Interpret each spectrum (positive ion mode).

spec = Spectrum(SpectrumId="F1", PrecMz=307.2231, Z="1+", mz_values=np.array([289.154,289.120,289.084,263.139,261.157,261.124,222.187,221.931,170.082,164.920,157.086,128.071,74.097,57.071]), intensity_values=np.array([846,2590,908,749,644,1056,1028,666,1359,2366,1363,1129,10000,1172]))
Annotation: Small ions: 74.097 C4H12N+. It comes off at 1.0 min.

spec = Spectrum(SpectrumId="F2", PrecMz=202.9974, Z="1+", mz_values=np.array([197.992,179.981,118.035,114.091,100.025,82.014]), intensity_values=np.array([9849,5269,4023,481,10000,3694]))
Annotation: Probably not a sample metabolite as such: magnesium adduct ion, MgC4H7N2O4S+. Estimated probability 0.50. It comes off at 1.1 min.

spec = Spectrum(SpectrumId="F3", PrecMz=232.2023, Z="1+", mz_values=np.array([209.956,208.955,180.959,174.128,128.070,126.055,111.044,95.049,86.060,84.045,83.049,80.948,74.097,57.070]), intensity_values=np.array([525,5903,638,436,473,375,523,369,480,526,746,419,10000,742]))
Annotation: Small ions: 74.097 C4H12N+, 57.070 C4H9+. It comes off at 1.1 min.

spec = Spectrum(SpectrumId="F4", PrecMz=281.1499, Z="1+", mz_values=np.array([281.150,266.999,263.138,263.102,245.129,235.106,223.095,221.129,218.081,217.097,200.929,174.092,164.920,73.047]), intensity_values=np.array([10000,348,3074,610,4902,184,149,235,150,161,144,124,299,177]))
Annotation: Ion formula C14H21N2O4+; adduct and structure open. This scan alone may not settle the call. Estimated probability 0.95. It comes off at 1.1 min.
Peak formulas, by exact mass: 281.150 C14H21N2O4+ (precursor) | 245.129 C14H17N2O2+ loss of 2 H2O | 221.129 C12H17N2O2+ loss of C2H4O2

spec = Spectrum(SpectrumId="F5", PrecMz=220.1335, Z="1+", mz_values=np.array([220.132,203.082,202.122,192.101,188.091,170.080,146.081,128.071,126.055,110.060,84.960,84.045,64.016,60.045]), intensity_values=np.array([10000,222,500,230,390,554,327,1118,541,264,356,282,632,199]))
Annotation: C13H18NO2+; most likely C13H17NO2 as [M+H]+. No structure assigned. It comes off at 1.1 min.

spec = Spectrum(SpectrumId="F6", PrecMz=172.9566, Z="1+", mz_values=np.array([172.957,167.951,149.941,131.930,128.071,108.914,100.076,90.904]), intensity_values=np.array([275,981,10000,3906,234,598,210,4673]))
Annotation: Reads as inorganic or metal-containing ion. Estimated probability 0.80. It comes off at 1.1 min.

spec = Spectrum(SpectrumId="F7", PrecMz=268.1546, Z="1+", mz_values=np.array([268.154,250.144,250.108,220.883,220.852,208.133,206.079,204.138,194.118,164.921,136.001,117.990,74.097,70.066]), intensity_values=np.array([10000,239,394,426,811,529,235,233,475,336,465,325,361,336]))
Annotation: Ion formula C14H22NO4+; adduct and structure open. This scan alone may not settle the call. It comes off at 1.1 min.

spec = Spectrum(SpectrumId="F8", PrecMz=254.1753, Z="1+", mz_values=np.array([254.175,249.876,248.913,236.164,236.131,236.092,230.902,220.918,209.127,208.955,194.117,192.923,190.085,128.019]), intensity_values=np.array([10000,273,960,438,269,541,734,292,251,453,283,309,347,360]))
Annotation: Ion formula C14H24NO3+; adduct and structure open. This scan alone may not settle the call. It comes off at 1.1 min.

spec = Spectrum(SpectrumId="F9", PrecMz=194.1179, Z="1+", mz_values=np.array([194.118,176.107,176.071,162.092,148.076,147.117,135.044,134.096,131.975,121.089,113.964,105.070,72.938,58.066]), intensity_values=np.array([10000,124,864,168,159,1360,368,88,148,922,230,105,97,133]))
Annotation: Ion formula C11H16NO2+; adduct and structure open. It comes off at 1.1 min.

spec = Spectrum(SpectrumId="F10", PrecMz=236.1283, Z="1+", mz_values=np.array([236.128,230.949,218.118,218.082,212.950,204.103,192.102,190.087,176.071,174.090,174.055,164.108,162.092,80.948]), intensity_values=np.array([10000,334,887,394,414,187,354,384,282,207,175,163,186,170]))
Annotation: Ion formula probably C13H18NO3+. Estimated probability 0.71. It comes off at 1.1 min.
Peak formulas, by exact mass: 236.128 C13H18NO3+ (precursor) | 218.118 C13H16NO2+ loss of H2O | 204.103 C12H14NO2+ loss of CH4O | 192.102 C11H14NO2+ loss of C2H4O | 190.087 C11H12NO2+ loss of C2H6O | 176.071 C10H10NO2+ loss of C3H8O | 174.055 C10H8NO2+ loss of C3H10O | 164.108 C10H14NO+ loss of C3H4O2 | 162.092 C10H12NO+ loss of C3H6O2

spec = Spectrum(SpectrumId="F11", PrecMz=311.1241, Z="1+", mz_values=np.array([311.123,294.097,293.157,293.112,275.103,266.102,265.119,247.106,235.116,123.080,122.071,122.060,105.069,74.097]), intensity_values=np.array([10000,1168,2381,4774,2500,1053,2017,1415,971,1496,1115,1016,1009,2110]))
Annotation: Ion formula C14H19N2O6+; adduct and structure open. This scan alone may not settle the call. It comes off at 1.1 min.

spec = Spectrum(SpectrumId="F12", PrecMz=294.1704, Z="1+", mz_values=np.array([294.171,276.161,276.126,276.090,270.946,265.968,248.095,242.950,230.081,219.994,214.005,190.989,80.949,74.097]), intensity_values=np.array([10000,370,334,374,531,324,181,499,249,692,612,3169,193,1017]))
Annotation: Ion formula probably C16H24NO4+. This scan alone may not settle the call. It comes off at 1.1 min.

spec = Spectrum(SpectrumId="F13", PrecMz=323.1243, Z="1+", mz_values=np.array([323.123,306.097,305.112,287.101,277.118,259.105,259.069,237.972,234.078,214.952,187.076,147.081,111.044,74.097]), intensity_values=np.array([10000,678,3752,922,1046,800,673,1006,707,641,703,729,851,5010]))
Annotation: Ion formula C15H19N2O6+; adduct and structure open. This scan alone may not settle the call. It comes off at 1.1 min.

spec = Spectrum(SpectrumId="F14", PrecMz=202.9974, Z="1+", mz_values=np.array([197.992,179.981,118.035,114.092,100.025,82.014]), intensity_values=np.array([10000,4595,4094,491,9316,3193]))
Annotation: Probably not a sample metabolite as such: magnesium adduct ion, MgC4H7N2O4S+. Estimated probability 0.50. It comes off at 1.1 min.

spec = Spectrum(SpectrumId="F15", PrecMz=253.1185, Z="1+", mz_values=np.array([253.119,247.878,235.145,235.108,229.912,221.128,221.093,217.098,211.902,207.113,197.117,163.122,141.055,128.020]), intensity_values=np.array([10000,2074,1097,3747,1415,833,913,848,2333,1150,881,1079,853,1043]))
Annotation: Ion formula probably C12H17N2O4+. It comes off at 1.2 min.

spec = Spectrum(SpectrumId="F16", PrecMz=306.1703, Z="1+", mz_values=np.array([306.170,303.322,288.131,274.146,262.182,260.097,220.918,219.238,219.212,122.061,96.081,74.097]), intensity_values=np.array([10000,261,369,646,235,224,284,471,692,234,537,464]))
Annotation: Ion formula C17H24NO4+; adduct and structure open. This scan alone may not settle the call. It comes off at 1.2 min.

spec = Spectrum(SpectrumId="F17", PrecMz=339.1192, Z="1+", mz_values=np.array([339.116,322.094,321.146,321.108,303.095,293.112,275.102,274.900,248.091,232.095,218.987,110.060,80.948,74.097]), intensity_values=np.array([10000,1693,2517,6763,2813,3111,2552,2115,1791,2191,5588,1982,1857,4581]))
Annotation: Losses from the precursor: NH3 to 322.094. Small ions: 110.060 C6H8NO+, 74.097 C4H12N+. It comes off at 1.2 min.

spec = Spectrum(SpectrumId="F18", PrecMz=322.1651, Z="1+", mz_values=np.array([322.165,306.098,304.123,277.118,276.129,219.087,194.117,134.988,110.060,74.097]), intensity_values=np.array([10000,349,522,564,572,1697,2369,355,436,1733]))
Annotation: Ion formula probably C17H24NO5+. This scan alone may not settle the call. Estimated probability 0.79. It comes off at 1.2 min.
Peak formulas, by exact mass: 322.165 C17H24NO5+ (precursor) | 194.117 C11H16NO2+ loss of C6H8O3 | 110.060 C6H8NO+ | 74.097 C4H12N+

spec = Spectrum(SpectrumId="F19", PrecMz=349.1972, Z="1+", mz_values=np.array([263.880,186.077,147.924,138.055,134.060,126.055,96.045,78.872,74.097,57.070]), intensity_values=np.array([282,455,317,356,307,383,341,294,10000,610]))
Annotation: Tentative formulas, best first: C15H29N2O7+ (81% of fragment height). Assuming C15H29N2O7+: assigned ions: 186.077 C8H12NO4+, 74.097 C4H12N+, 57.070 C4H9+. It comes off at 1.2 min.

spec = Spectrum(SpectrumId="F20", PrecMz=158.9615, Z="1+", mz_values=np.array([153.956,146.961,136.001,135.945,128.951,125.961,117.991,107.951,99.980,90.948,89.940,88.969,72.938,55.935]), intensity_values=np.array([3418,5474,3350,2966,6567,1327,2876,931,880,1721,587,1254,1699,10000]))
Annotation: Reads as inorganic or metal-containing ion. Estimated probability 0.80. It comes off at 1.2 min.

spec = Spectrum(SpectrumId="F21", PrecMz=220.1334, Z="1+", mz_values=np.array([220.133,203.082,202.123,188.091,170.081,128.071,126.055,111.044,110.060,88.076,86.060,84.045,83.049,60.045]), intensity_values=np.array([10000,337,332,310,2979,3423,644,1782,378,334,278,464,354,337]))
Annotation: C13H18NO2+; most likely C13H17NO2 as [M+H]+. No structure assigned. Estimated probability 0.80. It comes off at 1.2 min.
Peak formulas, by exact mass: 220.133 C13H18NO2+ (precursor) | 202.123 C13H16NO+ loss of H2O | 128.071 C6H10NO2+ loss of C7H8 | 126.055 C6H8NO2+ loss of C7H10 | 111.044 C6H7O2+ loss of C7H11N | 110.060 C6H8NO+ loss of C7H10O | 88.076 C4H10NO+ loss of C9H8O | 86.060 C4H8NO+ loss of C9H10O | 84.045 C4H6NO+ loss of C9H12O | 83.049 C5H7O+ loss of C8H11NO | 60.045 C2H6NO+ loss of C11H12O

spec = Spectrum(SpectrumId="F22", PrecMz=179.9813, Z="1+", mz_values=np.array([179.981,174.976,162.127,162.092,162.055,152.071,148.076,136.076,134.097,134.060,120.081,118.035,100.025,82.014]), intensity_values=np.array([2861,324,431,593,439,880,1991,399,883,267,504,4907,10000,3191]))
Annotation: Losses from the precursor: SO3 to 100.025. It comes off at 1.2 min.

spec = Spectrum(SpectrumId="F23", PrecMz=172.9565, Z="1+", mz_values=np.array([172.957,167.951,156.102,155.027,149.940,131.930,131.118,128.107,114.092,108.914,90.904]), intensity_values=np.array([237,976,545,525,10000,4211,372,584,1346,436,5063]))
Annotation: Reads as inorganic or metal-containing ion. Estimated probability 0.80. It comes off at 1.2 min.

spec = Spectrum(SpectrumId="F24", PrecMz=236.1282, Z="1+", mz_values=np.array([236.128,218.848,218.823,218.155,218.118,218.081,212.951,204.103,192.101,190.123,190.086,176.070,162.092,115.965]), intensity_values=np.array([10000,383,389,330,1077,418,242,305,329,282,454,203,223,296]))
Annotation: Ion formula probably C13H18NO3+. It comes off at 1.2 min.

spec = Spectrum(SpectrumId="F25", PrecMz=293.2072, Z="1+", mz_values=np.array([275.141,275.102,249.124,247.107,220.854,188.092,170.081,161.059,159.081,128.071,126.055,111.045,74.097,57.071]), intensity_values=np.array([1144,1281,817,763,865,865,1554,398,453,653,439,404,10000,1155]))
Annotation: Ion formula probably C13H29N2O5+. Another ion of the same compound would help confirm this. Estimated probability 0.66. It comes off at 1.2 min.
Peak formulas, by exact mass: 159.081 C11H11O+ loss of C2H18N2O4 | 128.071 C6H10NO2+ loss of C7H19NO3 | 126.055 C6H8NO2+ loss of C7H21NO3 | 111.045 C6H7O2+ loss of C7H22N2O3 | 74.097 C4H12N+ | 57.071 C4H9+

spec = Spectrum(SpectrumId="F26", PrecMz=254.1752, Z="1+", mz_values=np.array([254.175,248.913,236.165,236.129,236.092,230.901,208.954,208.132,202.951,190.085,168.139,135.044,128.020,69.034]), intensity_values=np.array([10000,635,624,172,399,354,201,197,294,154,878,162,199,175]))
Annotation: Ion formula probably C14H24NO3+. This scan alone may not settle the call. It comes off at 1.2 min.

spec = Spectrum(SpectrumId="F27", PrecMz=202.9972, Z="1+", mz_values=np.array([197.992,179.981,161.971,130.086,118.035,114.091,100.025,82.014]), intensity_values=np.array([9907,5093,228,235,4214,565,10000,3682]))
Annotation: Probably not a sample metabolite as such: magnesium adduct ion, MgC4H7N2O4S+. Estimated probability 0.50. It comes off at 1.2 min.

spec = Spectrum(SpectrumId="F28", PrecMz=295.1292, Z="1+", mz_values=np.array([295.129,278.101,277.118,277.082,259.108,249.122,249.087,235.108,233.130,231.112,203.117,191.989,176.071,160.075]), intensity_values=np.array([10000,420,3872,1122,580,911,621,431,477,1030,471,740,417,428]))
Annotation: Ion formula C14H19N2O5+; adduct and structure open. This scan alone may not settle the call. It comes off at 1.3 min.

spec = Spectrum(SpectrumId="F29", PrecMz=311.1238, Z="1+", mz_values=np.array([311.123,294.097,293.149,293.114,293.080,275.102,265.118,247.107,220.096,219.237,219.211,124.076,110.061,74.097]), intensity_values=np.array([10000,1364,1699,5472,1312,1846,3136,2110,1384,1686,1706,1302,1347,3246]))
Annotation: C14H19N2O6+; most likely C14H18N2O6 as [M+H]+. No structure assigned. Estimated probability 0.83. It comes off at 1.3 min.
Chance of each structure for C14H18N2O6 [M+H]+: 0.06 O=C(O)CCCCN=CC=C1C=C(C(=O)O)NC(C(=O)O)C1 | 0.03 NC(CC(=O)O)C(=O)C1(CC(NC=O)C(=O)O)C=CC=CC1 | 0.03 Valine-betaxanthin, CC(C)C(N=CC=C1C=C(C(=O)O)NC(C(=O)O)C1)C(=O)O | 0.88 something else
Peak formulas, by exact mass: 311.123 C14H19N2O6+ (precursor) | 293.114 C14H17N2O5+ loss of H2O | 275.102 C14H15N2O4+ loss of 2 H2O | 124.076 C7H10NO+ loss of C7H9NO5 | 110.061 C6H8NO+ | 74.097 C4H12N+

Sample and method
Source given for the study: environmental samples
Acquired on: Q Exactive
This injection: method: LC-MS/MS positive mode, Q Exactive; material: seawater dissolved organic matter (PPL extract); setting: shipboard incubation experiment
Dataset: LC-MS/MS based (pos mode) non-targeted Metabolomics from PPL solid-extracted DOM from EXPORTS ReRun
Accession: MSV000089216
